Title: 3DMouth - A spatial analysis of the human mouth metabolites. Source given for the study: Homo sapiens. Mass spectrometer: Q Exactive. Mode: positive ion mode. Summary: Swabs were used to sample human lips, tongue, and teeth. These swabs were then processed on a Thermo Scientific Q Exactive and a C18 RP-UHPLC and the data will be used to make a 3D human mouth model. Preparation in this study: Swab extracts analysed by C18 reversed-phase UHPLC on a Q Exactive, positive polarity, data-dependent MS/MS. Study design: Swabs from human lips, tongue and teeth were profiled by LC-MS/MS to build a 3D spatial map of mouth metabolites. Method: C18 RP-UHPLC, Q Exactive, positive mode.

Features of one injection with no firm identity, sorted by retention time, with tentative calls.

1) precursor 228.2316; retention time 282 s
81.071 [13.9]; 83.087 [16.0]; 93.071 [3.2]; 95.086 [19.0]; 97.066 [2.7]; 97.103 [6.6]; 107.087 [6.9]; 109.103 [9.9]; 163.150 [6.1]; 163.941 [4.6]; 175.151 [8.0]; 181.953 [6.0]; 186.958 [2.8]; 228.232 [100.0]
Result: Tentative composition C14H30NO+. This scan alone may not settle the call.
Peaks:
  81.071 C6H9+ (loss of C8H21NO)
  83.087 C6H11+ (loss of C8H19NO)
  93.071 C7H9+ (loss of C7H21NO)
  95.086 C7H11+ (loss of C7H19NO)
  97.066 C6H9O+ (loss of C8H21N)
  97.103 C7H13+ (loss of C7H17NO)
  228.232 C14H30NO+ precursor

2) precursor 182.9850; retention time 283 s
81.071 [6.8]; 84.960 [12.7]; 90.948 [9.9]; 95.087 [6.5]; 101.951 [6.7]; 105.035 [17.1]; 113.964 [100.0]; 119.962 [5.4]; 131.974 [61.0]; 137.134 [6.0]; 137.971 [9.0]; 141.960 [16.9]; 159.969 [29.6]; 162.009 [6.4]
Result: Likely inorganic or metal-containing ion.

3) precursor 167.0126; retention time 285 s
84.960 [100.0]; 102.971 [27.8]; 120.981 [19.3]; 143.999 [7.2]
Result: Likely inorganic or metal-containing ion.

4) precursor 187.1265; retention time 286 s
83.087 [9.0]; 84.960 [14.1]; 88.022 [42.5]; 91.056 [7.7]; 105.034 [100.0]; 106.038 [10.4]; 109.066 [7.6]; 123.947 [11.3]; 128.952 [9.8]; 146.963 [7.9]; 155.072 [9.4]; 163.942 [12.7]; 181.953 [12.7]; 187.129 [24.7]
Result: Tentative composition C9H19N2S+. The call may need more than this one scan. Much of the strong signal is not assigned to this ion.

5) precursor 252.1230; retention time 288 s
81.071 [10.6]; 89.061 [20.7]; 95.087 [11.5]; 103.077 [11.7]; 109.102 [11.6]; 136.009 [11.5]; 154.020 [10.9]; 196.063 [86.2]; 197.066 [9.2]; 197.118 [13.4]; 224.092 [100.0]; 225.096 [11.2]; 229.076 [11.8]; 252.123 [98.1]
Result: Ion formula C13H18NO4+; adduct and structure open. This scan alone may not settle the call.

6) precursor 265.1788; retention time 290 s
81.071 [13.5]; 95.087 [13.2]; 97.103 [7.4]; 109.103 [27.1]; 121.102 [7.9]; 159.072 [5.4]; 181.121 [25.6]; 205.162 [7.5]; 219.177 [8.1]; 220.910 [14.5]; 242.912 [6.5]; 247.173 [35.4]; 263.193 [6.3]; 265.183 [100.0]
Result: Small ions: 95.087 C7H11+, 81.071 C6H9+.

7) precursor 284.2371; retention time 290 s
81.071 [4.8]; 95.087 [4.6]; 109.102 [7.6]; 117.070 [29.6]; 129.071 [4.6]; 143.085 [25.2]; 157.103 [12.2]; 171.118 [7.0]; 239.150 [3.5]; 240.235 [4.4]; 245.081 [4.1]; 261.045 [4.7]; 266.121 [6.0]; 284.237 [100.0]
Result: Small ions: 171.118 C13H15+, 129.071 C10H9+, 117.070 C9H9+, 109.102 C8H13+.

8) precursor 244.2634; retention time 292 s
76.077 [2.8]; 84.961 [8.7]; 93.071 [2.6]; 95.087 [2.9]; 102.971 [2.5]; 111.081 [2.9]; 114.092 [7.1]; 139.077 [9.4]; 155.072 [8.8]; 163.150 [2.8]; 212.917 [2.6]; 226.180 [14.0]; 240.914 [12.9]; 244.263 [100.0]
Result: Not annotated.

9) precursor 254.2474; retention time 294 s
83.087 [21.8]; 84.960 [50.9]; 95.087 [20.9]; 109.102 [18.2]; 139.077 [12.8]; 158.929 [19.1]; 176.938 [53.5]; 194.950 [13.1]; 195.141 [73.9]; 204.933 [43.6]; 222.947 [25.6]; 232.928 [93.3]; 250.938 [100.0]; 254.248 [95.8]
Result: Ion formula C16H32NO+; adduct and structure open. This scan alone may not settle the call. Much of the strong signal is not assigned to this ion.

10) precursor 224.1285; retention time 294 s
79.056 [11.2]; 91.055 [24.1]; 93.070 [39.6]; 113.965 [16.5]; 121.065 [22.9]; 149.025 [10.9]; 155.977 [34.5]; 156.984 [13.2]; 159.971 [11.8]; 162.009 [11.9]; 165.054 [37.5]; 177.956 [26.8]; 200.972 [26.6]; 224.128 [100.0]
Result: Ion formula C12H18NO3+; adduct and structure open.

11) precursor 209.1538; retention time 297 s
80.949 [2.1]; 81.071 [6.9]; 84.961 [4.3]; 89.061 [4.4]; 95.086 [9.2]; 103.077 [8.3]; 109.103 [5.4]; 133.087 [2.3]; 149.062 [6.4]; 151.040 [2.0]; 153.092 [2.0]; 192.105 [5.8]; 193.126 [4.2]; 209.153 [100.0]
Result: Ion formula C13H21O2+; adduct and structure open. This scan alone may not settle the call.

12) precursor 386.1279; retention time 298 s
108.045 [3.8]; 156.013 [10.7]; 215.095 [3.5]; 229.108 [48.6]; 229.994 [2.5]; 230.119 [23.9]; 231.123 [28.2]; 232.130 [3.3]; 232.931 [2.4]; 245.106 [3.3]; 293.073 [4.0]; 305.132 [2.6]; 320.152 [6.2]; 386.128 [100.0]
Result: Likely formula C18H19N5O3S ([M+H]+, ion C18H20N5O3S+).

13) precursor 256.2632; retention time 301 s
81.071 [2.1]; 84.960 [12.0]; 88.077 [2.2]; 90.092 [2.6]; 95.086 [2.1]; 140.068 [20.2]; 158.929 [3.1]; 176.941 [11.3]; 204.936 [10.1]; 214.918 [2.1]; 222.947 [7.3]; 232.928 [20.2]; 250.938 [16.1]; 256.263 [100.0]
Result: Ion formula C16H34NO+; adduct and structure open.

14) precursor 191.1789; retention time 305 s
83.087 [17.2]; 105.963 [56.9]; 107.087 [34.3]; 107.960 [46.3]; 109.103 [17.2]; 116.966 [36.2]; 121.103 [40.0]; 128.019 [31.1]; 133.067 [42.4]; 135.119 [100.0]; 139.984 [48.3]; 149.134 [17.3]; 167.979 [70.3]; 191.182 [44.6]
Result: Ion formula C14H23+; adduct and structure open. This ion alone may not settle the call. Much of the strong signal is not assigned to this ion.

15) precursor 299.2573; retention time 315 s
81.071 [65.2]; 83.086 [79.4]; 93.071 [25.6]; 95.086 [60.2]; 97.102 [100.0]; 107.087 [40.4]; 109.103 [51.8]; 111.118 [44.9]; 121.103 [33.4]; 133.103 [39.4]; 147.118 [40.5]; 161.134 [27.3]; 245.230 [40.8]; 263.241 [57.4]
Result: Likely formula C18H34O3 ([M+H]+, ion C18H35O3+).
Ranked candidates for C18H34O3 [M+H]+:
  FA 18:1+1O, CCCCCCCCC1OC1CCCCCCCC(=O)O (0.30)
  10-Oxooctadecanoic acid, CCCCCCCCC(=O)CCCCCCCCC(=O)O (0.05)
  12-Oxooctadecanoic acid, CCCCCCC(=O)CCCCCCCCCCC(=O)O (0.04)
  other (0.61)
Peaks:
  81.071 C6H9+
  83.086 C6H11+
  93.071 C7H9+
  95.086 C7H11+
  97.102 C7H13+
  107.087 C8H11+ (loss of C10H24O3)
  109.103 C8H13+ (loss of C10H22O3)
  111.118 C8H15+ (loss of C10H20O3)
  147.118 C11H15+ (loss of C7H20O3)
  161.134 C12H17+ (loss of C6H18O3)

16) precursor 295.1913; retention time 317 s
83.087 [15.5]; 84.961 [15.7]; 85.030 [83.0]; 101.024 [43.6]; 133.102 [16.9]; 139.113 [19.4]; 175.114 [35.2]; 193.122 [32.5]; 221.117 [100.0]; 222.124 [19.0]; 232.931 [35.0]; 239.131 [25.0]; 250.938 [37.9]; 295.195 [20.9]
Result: Ion formula C17H27O4+; adduct and structure open.

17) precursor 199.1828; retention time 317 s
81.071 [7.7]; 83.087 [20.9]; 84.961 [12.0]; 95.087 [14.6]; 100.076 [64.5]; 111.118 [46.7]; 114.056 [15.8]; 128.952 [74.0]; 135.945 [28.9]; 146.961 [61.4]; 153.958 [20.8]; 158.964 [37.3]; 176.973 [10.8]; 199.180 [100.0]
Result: Small ions: 81.071 C6H9+.

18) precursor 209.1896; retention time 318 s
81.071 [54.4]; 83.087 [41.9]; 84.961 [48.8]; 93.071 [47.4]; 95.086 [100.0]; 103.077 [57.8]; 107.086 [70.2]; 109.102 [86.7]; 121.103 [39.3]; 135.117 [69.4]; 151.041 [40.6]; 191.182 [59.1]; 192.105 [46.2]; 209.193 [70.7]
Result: Ion formula C14H25O+; adduct and structure open.

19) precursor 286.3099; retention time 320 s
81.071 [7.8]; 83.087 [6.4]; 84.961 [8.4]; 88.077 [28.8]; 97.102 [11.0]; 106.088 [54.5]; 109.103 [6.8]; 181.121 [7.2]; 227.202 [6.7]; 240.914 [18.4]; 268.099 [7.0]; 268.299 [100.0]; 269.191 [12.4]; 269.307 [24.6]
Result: Ion formula C18H40NO+; adduct and structure open.

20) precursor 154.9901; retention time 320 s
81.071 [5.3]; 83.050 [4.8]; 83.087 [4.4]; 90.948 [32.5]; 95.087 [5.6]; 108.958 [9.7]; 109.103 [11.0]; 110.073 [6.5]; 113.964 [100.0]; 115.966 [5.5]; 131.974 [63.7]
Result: Reads as iron adduct ion (FeC4H7N2O+).

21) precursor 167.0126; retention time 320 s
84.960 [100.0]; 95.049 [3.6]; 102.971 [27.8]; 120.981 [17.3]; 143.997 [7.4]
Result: Likely inorganic or metal-containing ion.

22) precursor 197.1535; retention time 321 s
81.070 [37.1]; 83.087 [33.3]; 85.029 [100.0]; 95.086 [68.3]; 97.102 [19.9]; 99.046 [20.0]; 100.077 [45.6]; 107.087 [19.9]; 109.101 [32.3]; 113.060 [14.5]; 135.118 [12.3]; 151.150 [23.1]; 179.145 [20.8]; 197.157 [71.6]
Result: Small ions: 135.118 C10H15+, 113.060 C6H9O2+, 109.101 C8H13+, 95.086 C7H11+, 85.029 C4H5O2+, 81.070 C6H9+.

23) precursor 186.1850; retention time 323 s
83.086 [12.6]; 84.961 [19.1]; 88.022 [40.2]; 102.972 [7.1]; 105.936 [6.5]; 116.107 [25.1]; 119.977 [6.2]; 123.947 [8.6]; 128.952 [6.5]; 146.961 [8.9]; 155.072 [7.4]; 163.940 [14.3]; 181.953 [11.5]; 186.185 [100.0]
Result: Tentative composition C11H24NO+.

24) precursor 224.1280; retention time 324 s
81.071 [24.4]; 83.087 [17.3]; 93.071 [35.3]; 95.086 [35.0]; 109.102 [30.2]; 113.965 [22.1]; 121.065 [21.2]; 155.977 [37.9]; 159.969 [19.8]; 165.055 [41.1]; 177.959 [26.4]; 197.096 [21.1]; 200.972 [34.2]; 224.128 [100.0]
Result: Tentative composition C12H18NO3+.
Peaks:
  81.071 C6H9+ (loss of C6H9NO3)
  83.087 C6H11+ (loss of C6H7NO3)
  93.071 C7H9+ (loss of C5H9NO3)
  95.086 C7H11+ (loss of C5H7NO3)
  109.102 C8H13+ (loss of C4H5NO3)
  121.065 C8H9O+ (loss of C4H9NO2)
  165.055 C9H9O3+ (loss of C3H9N)
  224.128 C12H18NO3+ precursor

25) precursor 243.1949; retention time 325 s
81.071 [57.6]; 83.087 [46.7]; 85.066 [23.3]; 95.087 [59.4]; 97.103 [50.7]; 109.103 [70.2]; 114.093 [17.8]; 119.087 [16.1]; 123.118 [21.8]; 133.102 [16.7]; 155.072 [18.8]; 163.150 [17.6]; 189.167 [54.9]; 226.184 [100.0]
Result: Unassigned.

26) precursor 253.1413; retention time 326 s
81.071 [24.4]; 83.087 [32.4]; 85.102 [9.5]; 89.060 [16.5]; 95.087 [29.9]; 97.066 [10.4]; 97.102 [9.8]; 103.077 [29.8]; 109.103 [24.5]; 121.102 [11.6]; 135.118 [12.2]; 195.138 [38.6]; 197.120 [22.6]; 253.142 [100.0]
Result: Tentative composition C12H22NaO4+. The call may need more than this one scan.
Peaks:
  81.071 C6H9+ (loss of C6H13NaO4)
  83.087 C6H11+ (loss of C6H11NaO4)
  85.102 C6H13+ (loss of C6H9NaO4)
  89.060 C4H9O2+ (loss of C8H13NaO2)
  95.087 C7H11+ (loss of C5H11NaO4)
  97.066 C6H9O+ (loss of C6H13NaO3)
  97.102 C7H13+ (loss of C5H9NaO4)
  103.077 C5H11O2+ (loss of C7H11NaO2)
  109.103 C8H13+ (loss of C4H9NaO4)
  121.102 C9H13+ (loss of C3H9NaO4)
  135.118 C10H15+ (loss of C2H7NaO4)
  195.138 C12H19O2+ (loss of H3NaO2)
  253.142 C12H22NaO4+ precursor

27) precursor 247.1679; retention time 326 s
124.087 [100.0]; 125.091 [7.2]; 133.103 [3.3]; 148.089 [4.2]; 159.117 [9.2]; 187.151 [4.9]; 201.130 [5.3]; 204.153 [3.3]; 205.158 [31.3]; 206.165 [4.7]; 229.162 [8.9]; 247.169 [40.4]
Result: The ion at 124.087 would be the monomer if this is a proton-bound dimer. Precursor loses C2H2O to 205.158. Small ions: 124.087 C6H10N3+.

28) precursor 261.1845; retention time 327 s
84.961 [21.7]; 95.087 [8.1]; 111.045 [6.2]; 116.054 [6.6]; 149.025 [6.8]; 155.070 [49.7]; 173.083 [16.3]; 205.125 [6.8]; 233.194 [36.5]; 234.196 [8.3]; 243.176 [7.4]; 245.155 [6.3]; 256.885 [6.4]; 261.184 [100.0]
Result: Precursor loses H2O to 243.176. Small ions: 173.083 C9H9N4+, 111.045 C6H7O2+.

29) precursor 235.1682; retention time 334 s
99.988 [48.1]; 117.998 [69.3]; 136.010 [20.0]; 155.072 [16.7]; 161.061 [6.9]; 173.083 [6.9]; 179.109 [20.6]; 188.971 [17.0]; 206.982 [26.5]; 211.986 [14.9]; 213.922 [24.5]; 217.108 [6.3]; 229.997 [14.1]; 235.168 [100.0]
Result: Unassigned.
